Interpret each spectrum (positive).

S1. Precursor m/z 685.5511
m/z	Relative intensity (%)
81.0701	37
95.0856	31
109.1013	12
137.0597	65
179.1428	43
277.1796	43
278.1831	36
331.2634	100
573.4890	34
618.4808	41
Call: By mass alone: 109.1013 C8H13+, 95.0856 C7H11+, 81.0701 C6H9+. Tentative formulas, best first: C42H73N2O5+ (90% of fragment height). Eluted at 6.5 min.

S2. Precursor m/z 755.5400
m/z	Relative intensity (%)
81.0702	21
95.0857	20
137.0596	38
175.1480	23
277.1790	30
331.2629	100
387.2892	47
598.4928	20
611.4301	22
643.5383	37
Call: By mass alone: 95.0857 C7H11+, 81.0702 C6H9+. Eluted at 6.6 min.

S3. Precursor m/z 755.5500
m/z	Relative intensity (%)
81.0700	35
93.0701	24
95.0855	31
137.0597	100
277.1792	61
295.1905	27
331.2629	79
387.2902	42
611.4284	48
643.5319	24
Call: By mass alone: 95.0855 C7H11+, 93.0701 C7H9+, 81.0700 C6H9+. Eluted at 6.6 min.

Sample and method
Source: Cucumis melo
Instrument: q-exactive
Run details: treatment: seed bacterization with Bacillus subtilis 3610; material: leaf; time: 45 days plant
Project: Bacterized plants 2 - control and 3610
Accession: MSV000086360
